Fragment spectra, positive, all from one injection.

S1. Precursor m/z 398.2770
103.0805 (6), 131.0752 (22), 133.1055 (3), 173.1356 (2), 273.1708 (2), 331.2121 (100, C17H31O6+ (loss of CH9NO2)), 344.2627 (2), 346.0896 (3), 361.2902 (2), 381.3115 (2), 395.2442 (3), 396.2446 (6)
Annotation: Best ion formula, uncertain: C18H40NO8+. This ion alone may not settle the call. Elutes at 4.5 min.

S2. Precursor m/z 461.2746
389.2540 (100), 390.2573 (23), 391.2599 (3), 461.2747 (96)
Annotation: Likely formula C21H42O9 ([M+Na]+, ion C21H42NaO9+). Elutes at 4.8 min.
Ranked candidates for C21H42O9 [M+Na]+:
CC(O)COC(C)COC(C)COC(C)COC(C)COC(C)COCCC(=O)O (24%)
CC(O)COC(C)COC(C)COC(C)COC(C)COC(C)COC(C)C(=O)O (in silico) (11%)
not listed (65%)

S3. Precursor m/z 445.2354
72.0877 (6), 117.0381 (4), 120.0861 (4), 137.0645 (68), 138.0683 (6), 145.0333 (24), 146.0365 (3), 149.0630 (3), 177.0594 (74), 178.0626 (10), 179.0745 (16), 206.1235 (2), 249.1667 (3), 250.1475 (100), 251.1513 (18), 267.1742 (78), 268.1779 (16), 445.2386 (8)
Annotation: [M+H]+ of C24H32N2O6, probably JBIR-94, COc1cc(CCC(=O)NCCCCNC(=O)CCc2ccc(O)c(OC)c2)ccc1O. Elutes at 4.2 min.
Ranked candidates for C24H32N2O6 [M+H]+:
JBIR-94, COc1cc(CCC(=O)NCCCCNC(=O)CCc2ccc(O)c(OC)c2)ccc1O (74%)
not listed (26%)

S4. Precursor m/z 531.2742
86.1017 (16), 110.0764 (15), 116.0750 (10), 120.0858 (17, C5H14NS+), 127.0919 (12), 144.1069 (16), 148.0090 (100), 159.0981 (19), 187.0923 (12, C8H15N2OS+), 229.1731 (10), 243.1373 (15), 257.1641 (12), 258.1645 (24), 262.1833 (19), 272.1789 (14), 286.1607 (10), 343.1703 (13), 346.2003 (11), 347.1874 (28), 370.1692 (13, C16H29NNaO5S+), 404.2940 (12), 406.2621 (10), 450.2991 (14), 451.3275 (21), 472.1997 (37, C20H35NNaO8S+ (loss of C3H9N)), 486.2674 (19), 529.2908 (12), 531.2725 (84, precursor)
Annotation: Likely formula C23H44N2O8S ([M+Na]+, ion C23H44N2NaO8S+). A better scan would help confirm this. Elutes at 4.4 min.
Ranked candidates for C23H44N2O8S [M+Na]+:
C[N+](C)(C)CC(CC(=O)[O-])OC(=O)CCCCCCCCCCCCC(=O)NCCS(=O)(=O)O (in silico) (16%)
not listed (84%)

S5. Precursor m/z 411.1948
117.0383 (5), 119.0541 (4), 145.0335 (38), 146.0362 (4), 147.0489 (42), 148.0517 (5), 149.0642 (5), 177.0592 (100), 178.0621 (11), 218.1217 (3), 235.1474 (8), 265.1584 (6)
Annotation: [M+H]+ of C23H26N2O5, probably COc1cc(C=CC(=O)NCCCCNC(=O)C=Cc2ccc(O)cc2)ccc1O. Class: Cinnamic acids and derivatives. Elutes at 4.2 min.
Ranked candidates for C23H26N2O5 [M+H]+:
COc1cc(C=CC(=O)NCCCCNC(=O)C=Cc2ccc(O)cc2)ccc1O (72%)
Coumaroyl feruloylputrescine, COc1cc(C=CC(=O)N(CCCCN)C(=O)C=Cc2ccc(O)cc2)ccc1O (4%)
not listed (24%)

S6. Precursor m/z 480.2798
120.0864 (13), 126.0271 (100), 130.0544 (14), 133.1058 (13, C7H17S+), 145.1054 (16, C8H17S+), 147.1221 (24, C8H19S+), 157.1060 (17, C9H17S+), 159.1218 (40, C9H19S+), 161.1377 (30, C9H21S+), 173.1371 (14, C10H21S+), 175.1160 (15, C9H19OS+), 177.1321 (14, C9H21OS+), 185.1384 (16, C11H21S+), 197.1369 (13, C12H21S+), 199.1526 (21, C12H23S+), 208.0678 (32), 227.1472 (17, C13H23OS+), 229.1624 (13, C13H25OS+), 241.1993 (14, C15H29S+), 319.2456 (30), 337.2559 (67), 338.2587 (17), 355.2654 (20), 359.1634 (82), 360.1665 (13), 462.2717 (49, C26H40NO4S+ (loss of H2O)), 463.2748 (19), 480.2803 (19, precursor)
Annotation: Best ion formula, uncertain: C26H42NO5S+. Elutes at 4.2 min.
Ranked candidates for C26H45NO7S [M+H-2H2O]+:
taurohyocholic acid, CC(CCC(=O)NCCS(=O)(=O)O)C1CCC2C3C(O)C(O)C4CC(O)CCC4(C)C3CCC12C (7%)
Taurocholic acid, CC(CCC(=O)NCCS(=O)(=O)O)C1CCC2C3C(O)CC4CC(O)CCC4(C)C3CC(O)C12C (4%)
not listed (89%)

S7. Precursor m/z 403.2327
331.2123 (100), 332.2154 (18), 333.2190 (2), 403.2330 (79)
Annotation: Likely formula C18H36O8 ([M+Na]+, ion C18H36NaO8+). Elutes at 4.4 min.
Ranked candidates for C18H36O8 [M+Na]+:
CC(O)COC(C)COC(C)COC(C)COC(C)COCCC(=O)O (30%)
CCC(C)COCCOCCOCCOCCOCCOCCC(=O)O (12%)
CC(O)COC(C)COC(C)COC(C)COC(C)COC(C)C(=O)O (in silico) (3%)
not listed (55%)

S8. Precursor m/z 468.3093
86.1026 (6), 95.0635 (3), 107.0907 (4), 109.1091 (3), 110.0768 (49), 120.0849 (4), 125.1013 (3), 131.0755 (5), 136.0806 (3), 147.1177 (3), 156.0813 (100, C11H10N+), 157.0830 (7), 157.1375 (3), 180.1053 (6), 199.1883 (4), 217.1397 (3), 227.1797 (4, C17H23+), 253.2000 (3), 277.2198 (3), 342.1587 (3), 343.1752 (3), 344.1759 (5), 385.0369 (6), 420.2870 (3), 422.3035 (15, C23H40N3O4+ (loss of CH2O2)), 423.3004 (4), 466.2907 (8), 468.3083 (71, precursor)
Annotation: Likely formula C24H41N3O6 ([M+H]+, ion C24H42N3O6+). Class: Carboxylic acids and derivatives. Elutes at 4.3 min.
Ranked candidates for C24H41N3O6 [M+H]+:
CCCCCCCCC1OOC(CCCCCCCC(=O)NC(Cc2cnc[nH]2)C(=O)O)O1 (in silico) (11%)
not listed (89%)

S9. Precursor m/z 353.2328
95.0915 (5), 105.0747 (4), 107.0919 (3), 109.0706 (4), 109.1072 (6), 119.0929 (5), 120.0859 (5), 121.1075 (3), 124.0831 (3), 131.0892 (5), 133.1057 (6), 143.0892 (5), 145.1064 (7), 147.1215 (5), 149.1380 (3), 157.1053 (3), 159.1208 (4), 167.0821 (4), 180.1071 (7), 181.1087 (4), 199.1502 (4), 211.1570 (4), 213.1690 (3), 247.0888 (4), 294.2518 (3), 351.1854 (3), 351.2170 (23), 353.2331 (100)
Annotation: The ion is C20H33O5+. A better scan would help confirm this. Elutes at 4.7 min.

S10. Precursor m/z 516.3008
126.0270 (100), 133.1062 (7, C7H17S+), 145.1057 (7, C8H17S+), 147.1208 (13, C8H19S+), 149.1368 (7), 159.1215 (24, C9H19S+), 161.1372 (23, C9H21S+), 173.1379 (10, C10H21S+), 175.1157 (8, C9H19OS+), 175.1529 (10), 177.1319 (8, C9H21OS+), 185.1364 (7, C11H21S+), 199.1535 (18, C12H23S+), 208.0677 (26), 213.1680 (12, C13H25S+), 227.1463 (8), 241.1635 (7, C14H25OS+), 300.1316 (8), 309.2605 (8), 314.1463 (7, C15H24NO4S+), 319.2447 (22), 337.2555 (66), 338.2587 (18), 355.2664 (28), 356.2702 (7), 462.2695 (63, C26H40NO4S+ (loss of 3 H2O)), 463.2732 (19), 480.2789 (26, C26H42NO5S+ (loss of 2 H2O))
Annotation: The ion is C26H46NO7S+. Class: Steroids and steroid derivatives. Elutes at 4.2 min.

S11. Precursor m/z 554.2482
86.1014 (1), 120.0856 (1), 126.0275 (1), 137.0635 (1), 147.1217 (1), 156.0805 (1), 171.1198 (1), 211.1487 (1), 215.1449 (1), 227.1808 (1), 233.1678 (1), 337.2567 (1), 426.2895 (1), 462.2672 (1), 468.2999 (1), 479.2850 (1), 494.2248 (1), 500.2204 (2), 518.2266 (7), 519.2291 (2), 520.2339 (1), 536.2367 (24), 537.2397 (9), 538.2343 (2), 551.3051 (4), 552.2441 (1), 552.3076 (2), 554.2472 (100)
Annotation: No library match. No confident formula. Precursor loses H2O to 536.2367, 2 H2O to 518.2266. Elutes at 4.2 min.

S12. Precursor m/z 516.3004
126.0269 (100), 135.1211 (7), 145.1057 (8, C8H17S+), 147.1211 (14, C8H19S+), 159.1217 (27, C9H19S+), 161.1371 (26, C9H21S+), 173.1362 (10, C10H21S+), 175.1162 (8, C9H19OS+), 175.1520 (9), 177.1317 (7, C9H21OS+), 185.1364 (8, C11H21S+), 199.1523 (14, C12H23S+), 208.0680 (19), 213.1674 (13, C13H25S+), 227.1467 (7, C13H23OS+), 227.1835 (7, C14H27S+), 241.1629 (7, C14H25OS+), 300.1289 (8, C14H22NO4S+), 309.2611 (8), 319.2454 (24), 337.2560 (70), 338.2582 (20), 355.2653 (25, C24H35O2+), 356.2698 (8), 462.2694 (66, C26H40NO4S+ (loss of 3 H2O)), 463.2736 (21), 480.2801 (26, C26H42NO5S+ (loss of 2 H2O)), 481.2833 (9)
Annotation: The ion is C26H46NO7S+. Class: Steroids and steroid derivatives. Elutes at 4.2 min.

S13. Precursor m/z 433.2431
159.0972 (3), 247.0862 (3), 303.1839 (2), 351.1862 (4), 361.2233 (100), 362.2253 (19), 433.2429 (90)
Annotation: Likely formula C19H38O9 ([M+Na]+, ion C19H38NaO9+). Class: Carboxylic acids and derivatives. Elutes at 4.3 min.
Ranked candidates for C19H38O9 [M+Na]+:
CCCCOCCOCCOCCOCCOCCOCCOCCC(=O)O (23%)
not listed (77%)

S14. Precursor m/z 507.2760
85.0338 (8), 107.0910 (3), 119.0909 (7, C6H15S+), 120.0862 (9, C5H14NS+), 123.0845 (3), 126.0271 (31), 137.1007 (5), 143.0905 (2), 144.1069 (12), 147.1222 (3, C8H19S+), 161.1369 (3, C9H21S+), 162.1183 (4), 175.1526 (10), 185.1371 (9, C11H21S+), 193.1639 (4), 203.1474 (16, C11H23OS+), 204.1505 (3), 221.1579 (32, C11H25O2S+), 222.1605 (4), 323.1889 (3), 328.1607 (2), 346.1719 (6, C16H28NO5S+), 381.2767 (10, C21H37N2O4+), 382.2626 (62), 383.2659 (17), 435.2592 (19), 436.2632 (6), 507.2772 (100, precursor)
Annotation: Best ion formula, uncertain: C23H43N2O8S+. Elutes at 4.2 min.

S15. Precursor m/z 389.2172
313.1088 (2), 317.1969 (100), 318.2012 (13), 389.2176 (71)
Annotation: Best ion formula, uncertain: C17H34NaO8+. Elutes at 4.2 min.
Ranked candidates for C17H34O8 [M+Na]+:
CCCCOCCOCCOCCOCCOCCOCCC(=O)O (37%)
not listed (63%)

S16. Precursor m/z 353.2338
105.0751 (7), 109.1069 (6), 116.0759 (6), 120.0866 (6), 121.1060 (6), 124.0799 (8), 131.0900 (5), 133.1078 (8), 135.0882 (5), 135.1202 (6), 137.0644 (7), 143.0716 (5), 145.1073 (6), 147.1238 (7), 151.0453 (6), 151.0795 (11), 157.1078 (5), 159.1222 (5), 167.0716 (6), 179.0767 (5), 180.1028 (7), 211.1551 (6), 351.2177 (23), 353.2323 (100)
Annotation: Best ion formula, uncertain: C20H33O5+. Elutes at 4.7 min.

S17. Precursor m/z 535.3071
85.0347 (5), 121.1064 (5), 126.0269 (17), 133.1057 (4, C7H17S+), 135.1221 (3), 144.1071 (6), 147.1213 (5, C8H19S+), 148.0087 (13), 213.1677 (3, C13H25S+), 231.1799 (3, C13H27OS+), 249.1876 (15), 250.1918 (2), 337.2567 (3), 374.2039 (3, C18H32NO5S+), 395.2600 (3), 409.3097 (7), 410.2926 (34), 411.2958 (10), 413.2655 (4, C21H37N2O6+), 462.2662 (4), 463.2901 (34, C22H43N2O6S+ (loss of C3H4O2)), 464.2935 (9), 484.2517 (8), 502.2627 (5), 520.2720 (3), 533.3126 (6), 533.3447 (8), 535.3087 (100, precursor)
Annotation: Best ion formula, uncertain: C25H47N2O8S+. Elutes at 4.7 min.
Ranked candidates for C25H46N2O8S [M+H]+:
C[N+](C)(C)CC(CC(=O)[O-])OC(=O)CCCCCCCC=CCCCCCC(=O)NCCS(=O)(=O)O (in silico) (22%)
not listed (78%)

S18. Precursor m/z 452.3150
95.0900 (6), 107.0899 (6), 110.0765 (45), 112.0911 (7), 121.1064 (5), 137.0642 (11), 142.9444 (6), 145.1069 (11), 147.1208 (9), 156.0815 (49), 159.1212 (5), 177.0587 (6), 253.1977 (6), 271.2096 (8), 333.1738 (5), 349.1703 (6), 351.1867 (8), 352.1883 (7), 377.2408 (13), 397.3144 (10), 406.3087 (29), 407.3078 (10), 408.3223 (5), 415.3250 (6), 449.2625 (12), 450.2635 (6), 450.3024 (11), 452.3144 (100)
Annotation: Best ion formula, uncertain: C24H42N3O5+. Elutes at 4.6 min.

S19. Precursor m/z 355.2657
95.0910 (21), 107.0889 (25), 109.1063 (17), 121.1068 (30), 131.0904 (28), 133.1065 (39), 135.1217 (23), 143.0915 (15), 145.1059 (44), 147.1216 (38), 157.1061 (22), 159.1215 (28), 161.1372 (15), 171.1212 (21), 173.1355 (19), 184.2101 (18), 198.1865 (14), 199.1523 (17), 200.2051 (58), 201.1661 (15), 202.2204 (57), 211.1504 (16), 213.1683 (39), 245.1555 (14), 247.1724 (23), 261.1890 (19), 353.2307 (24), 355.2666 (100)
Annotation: The ion is C24H35O2+. A better scan would help confirm this. Much of the strong signal is not assigned to this ion. Elutes at 4.8 min.

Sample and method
Sample origin: Mus musculus
Acquired on: impact
Run details: treatment: uninfected control; extract: 50% methanol; method: LC-MS C18 positive ESI, maXis Impact; material: feces; time: day 49 post-infection; infection phase: post; health: healthy; latitude and longitude as deposited: 32.84 N, 117.26 W
